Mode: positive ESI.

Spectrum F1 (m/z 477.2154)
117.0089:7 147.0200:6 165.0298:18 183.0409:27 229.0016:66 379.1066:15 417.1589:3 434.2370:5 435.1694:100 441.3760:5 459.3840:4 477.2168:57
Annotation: Best ion formula, uncertain: C22H39O7P2+. Class: Benzene and substituted derivatives. Estimated probability 0.74. tR 1.8 min.
Annotated peaks: 147.0200 = C5H8O3P+; 165.0298 = C5H10O4P+; 229.0016 = C5H11O6P2+; 379.1066 = C15H25O7P2+ (loss of C7H14); 435.1694 = C19H33O7P2+ (loss of C3H6); 477.2168 = precursor

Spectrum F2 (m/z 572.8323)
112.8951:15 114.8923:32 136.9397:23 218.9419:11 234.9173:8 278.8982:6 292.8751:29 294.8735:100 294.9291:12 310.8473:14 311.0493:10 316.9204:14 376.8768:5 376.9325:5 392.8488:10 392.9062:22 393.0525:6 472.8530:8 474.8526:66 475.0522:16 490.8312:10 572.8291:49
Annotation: Likely inorganic or metal-containing ion. Estimated probability 0.80. tR 0.4 min.

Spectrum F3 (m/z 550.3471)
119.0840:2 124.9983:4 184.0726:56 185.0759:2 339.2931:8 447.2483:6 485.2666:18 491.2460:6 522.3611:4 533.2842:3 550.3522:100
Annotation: Best ion formula, uncertain: C27H53NO8P+. This scan alone may not settle the call. Estimated probability 0.77. tR 1.9 min.
Annotated peaks: 124.9983 = C2H6O4P+; 184.0726 = C5H15NO4P+; 447.2483 = C22H40O7P+; 550.3522 = precursor
Structure candidates for C27H53NO8P [M+H]+, most likely first: CCCCCCCCC=CCCCCCCCC(=O)OC(COC=O)COP(=O)(O)OCC[N+](C)(C)C: 5%; CCCCCCCCC=CCCCCCCCC(=O)OCC(COP(=O)(O)OCC[N+](C)(C)C)OC=O: 5%; not listed: 90%

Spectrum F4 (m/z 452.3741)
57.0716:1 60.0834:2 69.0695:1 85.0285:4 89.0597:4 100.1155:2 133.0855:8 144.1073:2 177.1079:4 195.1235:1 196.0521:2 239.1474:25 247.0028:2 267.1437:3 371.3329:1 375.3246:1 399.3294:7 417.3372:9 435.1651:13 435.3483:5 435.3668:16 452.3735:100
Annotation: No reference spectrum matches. No formula scored well. Mass differences fit NH3 to 435.3483, H2O + NH3 to 417.3372. Low-mass fragments fit 89.0597 C4H9O2+, 85.0285 C4H5O2+. tR 2.0 min.

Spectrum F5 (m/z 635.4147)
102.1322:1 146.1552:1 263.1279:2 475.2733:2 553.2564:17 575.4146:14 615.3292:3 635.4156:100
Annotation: Best ion formula, uncertain: C31H64KO10+. This ion alone may not settle the call. tR 2.1 min.

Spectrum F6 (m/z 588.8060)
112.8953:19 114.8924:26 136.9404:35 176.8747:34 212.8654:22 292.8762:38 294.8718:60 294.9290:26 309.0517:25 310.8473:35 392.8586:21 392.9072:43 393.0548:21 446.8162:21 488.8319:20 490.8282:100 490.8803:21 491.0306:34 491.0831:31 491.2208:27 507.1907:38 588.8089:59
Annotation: Likely inorganic or metal-containing ion. Estimated probability 0.80. tR 0.5 min.

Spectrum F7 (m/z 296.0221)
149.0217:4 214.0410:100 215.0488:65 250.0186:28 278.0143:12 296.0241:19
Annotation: Likely Diclofenac, O=C(O)Cc1ccccc1Nc1c(Cl)cccc1Cl (C14H11Cl2NO2, [M+H]+). Class: Benzene and substituted derivatives. Estimated probability 0.87. tR 0.5 min.
Annotated peaks: 214.0410 = C13H9ClN+ (loss of CH3ClO2); 250.0186 = C13H10Cl2N+ (loss of CH2O2); 278.0143 = C14H10Cl2NO+ (loss of H2O); 296.0241 = precursor
Structure candidates for C14H11Cl2NO2 [M+H]+, most likely first: Diclofenac, O=C(O)Cc1ccccc1Nc1c(Cl)cccc1Cl: 87%; 2-[3-amino-2-(2,6-dichlorophenyl)phenyl]acetic acid, Nc1cccc(CC(=O)O)c1-c1c(Cl)cccc1Cl: 5%; not listed: 8%

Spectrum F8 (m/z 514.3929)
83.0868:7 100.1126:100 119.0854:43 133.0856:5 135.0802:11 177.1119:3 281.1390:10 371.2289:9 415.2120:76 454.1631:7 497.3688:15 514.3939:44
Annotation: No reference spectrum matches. No formula scored well. Low-mass fragments fit 119.0854 C9H11+, 100.1126 C6H14N+. tR 0.9 min.

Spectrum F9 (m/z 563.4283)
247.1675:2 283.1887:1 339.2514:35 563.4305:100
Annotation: Best ion formula, uncertain: C32H60NaO6+. This ion alone may not settle the call. Estimated probability 0.66. tR 1.9 min.

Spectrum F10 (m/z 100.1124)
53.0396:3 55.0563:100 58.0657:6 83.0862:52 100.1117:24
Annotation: The ion is C6H14N+. Some main peaks are unassigned, so the spectrum may be mixed. tR 2.0 min.

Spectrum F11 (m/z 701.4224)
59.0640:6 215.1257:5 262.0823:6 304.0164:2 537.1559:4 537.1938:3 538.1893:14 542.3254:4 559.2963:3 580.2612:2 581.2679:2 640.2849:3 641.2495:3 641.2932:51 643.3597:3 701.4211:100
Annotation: The ion is C35H61N2O12+. This ion alone may not settle the call. tR 1.3 min.

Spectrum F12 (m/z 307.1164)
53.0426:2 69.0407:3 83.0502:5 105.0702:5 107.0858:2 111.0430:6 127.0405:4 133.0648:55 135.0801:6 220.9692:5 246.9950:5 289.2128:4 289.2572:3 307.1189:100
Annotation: Best ion formula, uncertain: C16H19O6+. This scan alone may not settle the call. Estimated probability 0.82. tR 2.1 min.
Annotated peaks: 83.0502 = C5H7O+; 105.0702 = C8H9+; 111.0430 = C6H7O2+; 133.0648 = C9H9O+; 135.0801 = C9H11O+; 307.1189 = precursor

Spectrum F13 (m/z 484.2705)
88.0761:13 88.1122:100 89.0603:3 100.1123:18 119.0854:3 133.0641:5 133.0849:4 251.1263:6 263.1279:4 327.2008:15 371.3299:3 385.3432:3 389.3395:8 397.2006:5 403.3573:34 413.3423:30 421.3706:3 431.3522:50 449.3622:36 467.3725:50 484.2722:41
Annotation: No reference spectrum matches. No formula scored well. Low-mass fragments fit 100.1123 C6H14N+, 88.1122 C5H14N+, 88.0761 C4H10NO+. tR 1.0 min.

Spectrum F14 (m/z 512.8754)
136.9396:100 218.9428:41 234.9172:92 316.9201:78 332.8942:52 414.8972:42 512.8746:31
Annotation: Likely inorganic or metal-containing ion. Estimated probability 0.80. tR 0.4 min.

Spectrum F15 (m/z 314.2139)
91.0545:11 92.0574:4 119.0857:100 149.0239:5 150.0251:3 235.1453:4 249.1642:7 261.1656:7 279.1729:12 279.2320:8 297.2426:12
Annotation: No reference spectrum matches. Ranked ion formulas (unconfirmed): C20H28NO2+ 0.42. Low-mass fragments fit 119.0857 C9H11+, 91.0545 C7H7+. tR 1.3 min.

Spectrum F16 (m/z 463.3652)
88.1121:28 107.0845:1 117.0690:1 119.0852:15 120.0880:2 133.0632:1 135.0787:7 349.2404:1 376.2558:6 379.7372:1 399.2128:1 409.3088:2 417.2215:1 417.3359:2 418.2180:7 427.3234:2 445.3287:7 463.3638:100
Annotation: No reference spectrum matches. Ranked ion formulas (unconfirmed): C26H47N4O3+ 0.15. Low-mass fragments fit 119.0852 C9H11+, 88.1121 C5H14N+. tR 0.6 min.

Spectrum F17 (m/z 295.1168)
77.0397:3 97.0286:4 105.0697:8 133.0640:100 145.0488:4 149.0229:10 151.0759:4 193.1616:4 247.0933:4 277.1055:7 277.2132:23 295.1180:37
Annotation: Best ion formula, uncertain: C15H19O6+. This scan alone may not settle the call. Estimated probability 0.70. tR 0.6 min.
Annotated peaks: 97.0286 = C5H5O2+; 105.0697 = C8H9+; 133.0640 = C9H9O+; 149.0229 = C8H5O3+; 151.0759 = C9H11O2+; 277.1055 = C15H17O5+ (loss of H2O); 295.1180 = precursor

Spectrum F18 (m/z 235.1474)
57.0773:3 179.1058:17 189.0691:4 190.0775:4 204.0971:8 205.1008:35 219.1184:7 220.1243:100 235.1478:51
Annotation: Best ion formula, uncertain: C18H19+. Estimated probability 0.70. tR 1.9 min.
Annotated peaks: 205.1008 = C16H13+ (loss of C2H6); 235.1478 = precursor

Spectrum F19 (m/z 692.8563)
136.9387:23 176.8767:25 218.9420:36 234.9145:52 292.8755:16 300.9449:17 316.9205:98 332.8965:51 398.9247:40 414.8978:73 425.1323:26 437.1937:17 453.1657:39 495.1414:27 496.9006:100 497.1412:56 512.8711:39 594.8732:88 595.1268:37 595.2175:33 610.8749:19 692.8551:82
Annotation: Likely inorganic or metal-containing ion. Estimated probability 0.80. tR 0.5 min.

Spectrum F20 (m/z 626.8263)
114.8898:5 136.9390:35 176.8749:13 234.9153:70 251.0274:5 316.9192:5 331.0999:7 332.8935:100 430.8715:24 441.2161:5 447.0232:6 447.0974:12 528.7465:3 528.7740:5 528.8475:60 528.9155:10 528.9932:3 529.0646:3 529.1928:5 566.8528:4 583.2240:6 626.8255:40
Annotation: Likely inorganic or metal-containing ion. Estimated probability 0.80. tR 0.5 min.

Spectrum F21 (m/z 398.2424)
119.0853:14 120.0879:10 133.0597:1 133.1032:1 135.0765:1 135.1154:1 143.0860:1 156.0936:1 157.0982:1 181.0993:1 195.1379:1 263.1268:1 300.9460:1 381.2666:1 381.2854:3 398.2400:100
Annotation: Tentatively CC(C)(C)C(=O)Nc1cc(NC(=O)C(C)(C)C)cc(NC(=O)C(C)(C)C)c1 (C21H33N3O3, [M+Na]+). This ion alone may not settle the call. Estimated probability 0.61. tR 0.6 min.
Annotated peaks: 119.0853 = C9H11+; 133.0597 = C4H9N2O3+; 195.1379 = C12H19O2+; 398.2400 = precursor

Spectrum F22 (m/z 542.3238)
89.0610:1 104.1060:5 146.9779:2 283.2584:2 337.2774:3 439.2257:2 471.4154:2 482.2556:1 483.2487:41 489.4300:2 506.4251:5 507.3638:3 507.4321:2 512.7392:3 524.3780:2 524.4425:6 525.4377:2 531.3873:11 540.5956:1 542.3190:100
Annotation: Probably LPC 20:5, C28H48NO7P, as [M+H]+. Estimated probability 0.76. tR 2.0 min.
Annotated peaks: 104.1060 = C5H14NO+; 439.2257 = C23H36O6P+; 483.2487 = C25H40O7P+ (loss of C3H9N); 542.3190 = precursor

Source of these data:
Source: Homo sapiens
Preparation in this study: Serum lipid extraction.
Material: serum
Clinical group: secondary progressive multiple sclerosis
Method: LC-QTOF positive mode
Title: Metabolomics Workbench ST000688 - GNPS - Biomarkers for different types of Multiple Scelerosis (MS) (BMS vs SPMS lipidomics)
Tags: Metabolomics Workbench, ST000688, MS analysis
